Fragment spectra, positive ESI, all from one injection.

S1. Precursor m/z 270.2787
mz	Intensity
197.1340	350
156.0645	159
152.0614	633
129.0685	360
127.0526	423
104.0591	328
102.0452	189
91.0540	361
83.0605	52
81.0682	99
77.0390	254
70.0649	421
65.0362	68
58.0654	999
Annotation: Ion formula probably C17H36NO+. RT 4.0 min.

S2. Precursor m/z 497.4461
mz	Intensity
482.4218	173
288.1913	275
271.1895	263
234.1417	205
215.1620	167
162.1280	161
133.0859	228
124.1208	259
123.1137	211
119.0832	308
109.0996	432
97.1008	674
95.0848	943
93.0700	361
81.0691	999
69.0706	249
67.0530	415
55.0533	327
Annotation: Ion formula probably C33H57N2O+. Confidence 0.54. RT 4.0 min.
Peaks:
- m/z 55.0533 C4H7+
- m/z 69.0706 C5H9+
- m/z 81.0691 C6H9+
- m/z 93.0700 C7H9+
- m/z 95.0848 C7H11+
- m/z 97.1008 C7H13+
- m/z 162.1280 C11H16N+
- m/z 482.4218 C32H54N2O+•

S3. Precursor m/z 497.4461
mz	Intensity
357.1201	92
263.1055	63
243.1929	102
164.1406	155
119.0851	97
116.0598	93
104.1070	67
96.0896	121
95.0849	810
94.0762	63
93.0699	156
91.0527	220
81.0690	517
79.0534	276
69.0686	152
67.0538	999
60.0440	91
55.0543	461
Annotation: Ion formula probably C33H57N2O+. This scan alone may not settle the call. Confidence 0.79. RT 4.0 min.
Peaks:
- m/z 55.0543 C4H7+
- m/z 60.0440 C2H6NO+
- m/z 67.0538 C5H7+
- m/z 79.0534 C6H7+
- m/z 81.0690 C6H9+
- m/z 93.0699 C7H9+
- m/z 95.0849 C7H11+
- m/z 104.1070 C5H14NO+
- m/z 119.0851 C9H11+

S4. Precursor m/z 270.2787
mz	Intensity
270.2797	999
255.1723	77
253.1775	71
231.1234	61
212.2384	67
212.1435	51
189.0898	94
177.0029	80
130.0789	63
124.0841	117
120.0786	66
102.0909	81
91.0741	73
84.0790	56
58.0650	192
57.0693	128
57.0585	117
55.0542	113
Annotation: Ion C17H36NO+, likely [M+H]+ of C17H35NO; structure open. RT 4.0 min.

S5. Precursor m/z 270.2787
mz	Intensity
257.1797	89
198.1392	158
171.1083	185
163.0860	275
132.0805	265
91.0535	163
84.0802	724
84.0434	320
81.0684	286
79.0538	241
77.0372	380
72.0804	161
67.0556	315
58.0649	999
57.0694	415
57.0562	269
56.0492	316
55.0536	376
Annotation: Ion formula probably C17H36NO+. Confidence 0.74. RT 4.0 min.
Peaks:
- m/z 55.0536 C4H7+
- m/z 56.0492 C3H6N+
- m/z 57.0694 C4H9+
- m/z 58.0649 C3H8N+
- m/z 72.0804 C4H10N+
- m/z 79.0538 C6H7+
- m/z 84.0802 C5H10N+

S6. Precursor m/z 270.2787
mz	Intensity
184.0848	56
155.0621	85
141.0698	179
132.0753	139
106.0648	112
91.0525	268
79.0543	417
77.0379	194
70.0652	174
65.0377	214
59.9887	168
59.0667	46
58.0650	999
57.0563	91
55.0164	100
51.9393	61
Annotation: Ion formula probably C17H36NO+. Confidence 0.55. RT 4.0 min.
Peaks:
- m/z 58.0650 C3H8N+
- m/z 65.0377 C5H5+
- m/z 70.0652 C4H8N+
- m/z 79.0543 C6H7+

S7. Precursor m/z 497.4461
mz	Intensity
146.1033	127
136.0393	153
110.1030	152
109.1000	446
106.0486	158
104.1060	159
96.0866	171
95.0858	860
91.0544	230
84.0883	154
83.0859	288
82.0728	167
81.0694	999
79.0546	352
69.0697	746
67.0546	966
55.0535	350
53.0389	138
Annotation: Ion formula probably C33H57N2O+. Confidence 0.81. RT 4.0 min.
Peaks:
- m/z 53.0389 C4H5+
- m/z 55.0535 C4H7+
- m/z 67.0546 C5H7+
- m/z 69.0697 C5H9+
- m/z 79.0546 C6H7+
- m/z 81.0694 C6H9+
- m/z 83.0859 C6H11+
- m/z 91.0544 C7H7+
- m/z 95.0858 C7H11+
- m/z 104.1060 C5H14NO+

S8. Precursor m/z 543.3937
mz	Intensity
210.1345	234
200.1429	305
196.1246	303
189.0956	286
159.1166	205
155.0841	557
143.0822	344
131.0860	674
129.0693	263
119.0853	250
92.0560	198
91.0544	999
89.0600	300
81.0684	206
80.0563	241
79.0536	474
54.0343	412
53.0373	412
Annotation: Low-mass fragments fit 159.1166 C12H15+, 131.0860 C10H11+, 129.0693 C10H9+, 119.0853 C9H11+, 91.0544 C7H7+, 89.0600 C4H9O2+, 79.0536 C6H7+, 54.0343 C3H4N+. Often a marker: 91.0544 (benzyl or tropylium), 89.0600 (polyethylene glycol unit); isomers are possible. RT 4.0 min.

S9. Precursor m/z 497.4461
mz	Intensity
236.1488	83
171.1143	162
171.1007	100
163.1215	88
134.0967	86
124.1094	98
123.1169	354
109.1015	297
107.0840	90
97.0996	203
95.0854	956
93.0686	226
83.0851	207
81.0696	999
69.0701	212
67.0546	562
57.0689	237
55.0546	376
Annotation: Ion formula probably C33H57N2O+. Confidence 0.63. RT 4.0 min.
Peaks:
- m/z 55.0546 C4H7+
- m/z 57.0689 C4H9+
- m/z 67.0546 C5H7+
- m/z 69.0701 C5H9+
- m/z 81.0696 C6H9+
- m/z 83.0851 C6H11+
- m/z 95.0854 C7H11+
- m/z 109.1015 C8H13+
- m/z 123.1169 C9H15+
- m/z 134.0967 C9H12N+

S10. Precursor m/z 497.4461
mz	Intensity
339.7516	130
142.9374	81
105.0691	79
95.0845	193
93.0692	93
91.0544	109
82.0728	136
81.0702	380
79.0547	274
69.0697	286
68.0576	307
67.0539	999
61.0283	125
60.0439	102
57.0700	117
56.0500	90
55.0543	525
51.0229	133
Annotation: Ion formula probably C33H57N2O+. Confidence 0.54. RT 4.0 min.
Peaks:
- m/z 51.0229 C4H3+
- m/z 55.0543 C4H7+
- m/z 56.0500 C3H6N+
- m/z 57.0700 C4H9+
- m/z 60.0439 C2H6NO+
- m/z 67.0539 C5H7+
- m/z 69.0697 C5H9+
- m/z 79.0547 C6H7+
- m/z 81.0702 C6H9+
- m/z 91.0544 C7H7+
- m/z 93.0692 C7H9+
- m/z 95.0845 C7H11+
- m/z 105.0691 C8H9+

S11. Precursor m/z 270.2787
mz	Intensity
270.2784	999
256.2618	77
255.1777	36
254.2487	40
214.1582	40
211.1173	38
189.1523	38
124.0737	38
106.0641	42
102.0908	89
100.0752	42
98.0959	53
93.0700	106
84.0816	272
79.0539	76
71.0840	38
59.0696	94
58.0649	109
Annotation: Ion formula probably C17H36NO+. Confidence 0.58. RT 4.0 min.
Peaks:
- m/z 58.0649 C3H8N+
- m/z 79.0539 C6H7+
- m/z 84.0816 C5H10N+
- m/z 93.0700 C7H9+
- m/z 98.0959 C6H12N+
- m/z 100.0752 C5H10NO+
- m/z 102.0908 C5H12NO+
- m/z 254.2487 C16H32NO+ (CH4 lost)
- m/z 270.2784 C17H36NO+ precursor

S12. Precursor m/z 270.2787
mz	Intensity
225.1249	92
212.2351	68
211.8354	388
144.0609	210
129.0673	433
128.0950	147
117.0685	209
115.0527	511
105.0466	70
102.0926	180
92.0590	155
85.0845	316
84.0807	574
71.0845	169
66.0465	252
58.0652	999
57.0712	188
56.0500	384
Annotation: Ion formula probably C17H36NO+. RT 4.0 min.

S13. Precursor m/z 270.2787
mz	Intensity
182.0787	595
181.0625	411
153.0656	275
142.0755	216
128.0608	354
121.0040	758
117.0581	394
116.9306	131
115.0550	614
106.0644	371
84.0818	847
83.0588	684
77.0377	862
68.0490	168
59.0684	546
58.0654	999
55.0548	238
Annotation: Ion formula probably C17H36NO+. This scan alone may not settle the call. RT 4.0 min.

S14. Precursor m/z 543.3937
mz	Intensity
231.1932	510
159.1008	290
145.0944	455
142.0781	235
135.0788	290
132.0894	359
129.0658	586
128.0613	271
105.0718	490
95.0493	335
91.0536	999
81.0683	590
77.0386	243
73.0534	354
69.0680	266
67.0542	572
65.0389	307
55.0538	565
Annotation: Low-mass fragments fit 129.0658 C5H9N2O2+, 95.0493 C6H7O+, 91.0536 C7H7+, 77.0386 C6H5+, 67.0542 C5H7+, 65.0389 C5H5+, 55.0538 C4H7+. Often a marker: 91.0536 (benzyl or tropylium); isomers are possible. RT 4.0 min.

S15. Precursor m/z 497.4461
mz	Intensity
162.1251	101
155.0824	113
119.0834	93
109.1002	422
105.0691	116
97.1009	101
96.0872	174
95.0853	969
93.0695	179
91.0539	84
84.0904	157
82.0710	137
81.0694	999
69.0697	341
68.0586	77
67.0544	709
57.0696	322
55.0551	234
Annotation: Ion formula probably C33H57N2O+. Confidence 0.63. RT 4.0 min.
Peaks:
- m/z 55.0551 C4H7+
- m/z 57.0696 C4H9+
- m/z 67.0544 C5H7+
- m/z 69.0697 C5H9+
- m/z 81.0694 C6H9+
- m/z 91.0539 C7H7+
- m/z 93.0695 C7H9+
- m/z 95.0853 C7H11+
- m/z 97.1009 C7H13+
- m/z 105.0691 C8H9+
- m/z 109.1002 C8H13+

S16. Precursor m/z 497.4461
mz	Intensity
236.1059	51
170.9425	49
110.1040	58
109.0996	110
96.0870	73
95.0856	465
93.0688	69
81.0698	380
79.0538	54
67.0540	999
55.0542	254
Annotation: Ion formula probably C33H57N2O+. This scan alone may not settle the call. Confidence 0.76. RT 4.0 min.
Peaks:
- m/z 55.0542 C4H7+
- m/z 67.0540 C5H7+
- m/z 79.0538 C6H7+
- m/z 81.0698 C6H9+
- m/z 93.0688 C7H9+
- m/z 95.0856 C7H11+

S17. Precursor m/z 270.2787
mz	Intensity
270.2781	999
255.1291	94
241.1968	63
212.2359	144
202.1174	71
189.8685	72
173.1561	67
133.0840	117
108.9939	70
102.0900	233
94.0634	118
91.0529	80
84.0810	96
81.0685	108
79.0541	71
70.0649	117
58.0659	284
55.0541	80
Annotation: Ion formula probably C17H36NO+. RT 4.0 min.

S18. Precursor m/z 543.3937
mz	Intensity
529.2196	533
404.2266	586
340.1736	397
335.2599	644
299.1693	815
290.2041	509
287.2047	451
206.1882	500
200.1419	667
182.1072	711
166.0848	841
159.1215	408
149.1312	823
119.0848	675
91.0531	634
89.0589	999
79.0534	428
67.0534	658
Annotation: Low-mass fragments fit 119.0848 C9H11+, 89.0589 C4H9O2+, 79.0534 C6H7+, 67.0534 C5H7+. Often a marker: 89.0589 (polyethylene glycol unit); isomers are possible. RT 4.0 min.

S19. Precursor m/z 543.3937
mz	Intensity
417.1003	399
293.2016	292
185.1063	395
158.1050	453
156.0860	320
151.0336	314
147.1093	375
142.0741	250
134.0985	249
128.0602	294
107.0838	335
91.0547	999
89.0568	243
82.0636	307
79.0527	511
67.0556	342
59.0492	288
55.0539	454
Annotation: Low-mass fragments fit 91.0547 C7H7+, 59.0492 C3H7O+, 55.0539 C4H7+. Often a marker: 91.0547 (benzyl or tropylium); isomers are possible. RT 4.0 min.

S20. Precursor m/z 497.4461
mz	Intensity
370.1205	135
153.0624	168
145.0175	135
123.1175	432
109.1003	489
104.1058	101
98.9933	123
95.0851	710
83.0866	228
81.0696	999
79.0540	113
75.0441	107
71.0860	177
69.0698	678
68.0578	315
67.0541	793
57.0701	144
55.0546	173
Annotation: Ion formula probably C33H57N2O+. Confidence 0.78. RT 4.1 min.
Peaks:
- m/z 55.0546 C4H7+
- m/z 57.0701 C4H9+
- m/z 67.0541 C5H7+
- m/z 69.0698 C5H9+
- m/z 71.0860 C5H11+
- m/z 79.0540 C6H7+
- m/z 81.0696 C6H9+
- m/z 95.0851 C7H11+
- m/z 109.1003 C8H13+
- m/z 123.1175 C9H15+

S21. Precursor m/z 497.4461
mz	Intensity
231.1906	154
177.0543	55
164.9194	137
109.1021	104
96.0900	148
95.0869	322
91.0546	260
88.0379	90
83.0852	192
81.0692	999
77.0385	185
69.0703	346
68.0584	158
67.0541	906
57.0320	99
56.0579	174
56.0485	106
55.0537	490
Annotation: Ion formula probably C33H57N2O+. Confidence 0.78. RT 4.1 min.
Peaks:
- m/z 55.0537 C4H7+
- m/z 56.0485 C3H6N+
- m/z 67.0541 C5H7+
- m/z 69.0703 C5H9+
- m/z 77.0385 C6H5+
- m/z 81.0692 C6H9+
- m/z 83.0852 C6H11+
- m/z 91.0546 C7H7+
- m/z 109.1021 C8H13+

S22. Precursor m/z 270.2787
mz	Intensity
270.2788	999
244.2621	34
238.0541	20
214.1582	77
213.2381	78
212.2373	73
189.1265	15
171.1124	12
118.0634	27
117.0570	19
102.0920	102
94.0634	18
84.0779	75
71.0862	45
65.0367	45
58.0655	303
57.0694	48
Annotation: Ion C17H36NO+, likely [M+H]+ of C17H35NO; structure open. This scan alone may not settle the call. Confidence 0.89. RT 4.1 min.
Chance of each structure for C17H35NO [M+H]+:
- 4-tridecylmorpholine, CCCCCCCCCCCCCN1CCOCC1 (0.34)
- 4-(11-methyldodecyl)morpholine, CC(C)CCCCCCCCCCN1CCOCC1 (0.07)
- not listed (0.59)
Peaks:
- m/z 57.0694 C4H9+
- m/z 58.0655 C3H8N+
- m/z 71.0862 C5H11+
- m/z 102.0920 C5H12NO+
- m/z 212.2373 C14H30N+ (C3H6O lost)
- m/z 244.2621 C15H34NO+ (C2H2 lost)
- m/z 270.2788 C17H36NO+ precursor

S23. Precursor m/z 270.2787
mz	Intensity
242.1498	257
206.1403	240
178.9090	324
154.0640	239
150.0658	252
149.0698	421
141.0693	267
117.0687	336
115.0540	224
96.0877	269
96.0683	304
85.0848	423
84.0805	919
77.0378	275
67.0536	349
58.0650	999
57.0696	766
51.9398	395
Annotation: Ion formula probably C17H36NO+. RT 4.1 min.

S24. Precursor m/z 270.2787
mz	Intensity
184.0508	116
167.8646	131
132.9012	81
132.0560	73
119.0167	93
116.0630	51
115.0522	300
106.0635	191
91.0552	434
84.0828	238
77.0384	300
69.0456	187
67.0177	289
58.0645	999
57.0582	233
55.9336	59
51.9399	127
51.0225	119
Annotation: The ion is C17H36NO+. This scan alone may not settle the call. RT 4.1 min.

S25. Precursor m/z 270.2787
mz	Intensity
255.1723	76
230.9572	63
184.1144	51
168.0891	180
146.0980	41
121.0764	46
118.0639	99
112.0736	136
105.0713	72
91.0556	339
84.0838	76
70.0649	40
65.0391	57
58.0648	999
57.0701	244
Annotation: Ion formula probably C17H36NO+. Confidence 0.72. RT 4.1 min.
Peaks:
- m/z 57.0701 C4H9+
- m/z 58.0648 C3H8N+
- m/z 65.0391 C5H5+
- m/z 70.0649 C4H8N+

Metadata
Species: Tunicata
MS platform: 6545 Q-TOF LC/MS
Study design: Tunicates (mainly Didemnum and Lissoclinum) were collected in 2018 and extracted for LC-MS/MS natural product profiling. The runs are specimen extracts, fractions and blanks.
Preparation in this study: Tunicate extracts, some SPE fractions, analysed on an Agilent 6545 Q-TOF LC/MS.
Method: Agilent 6545 Q-TOF LC/MS
Material: tunicate
Title: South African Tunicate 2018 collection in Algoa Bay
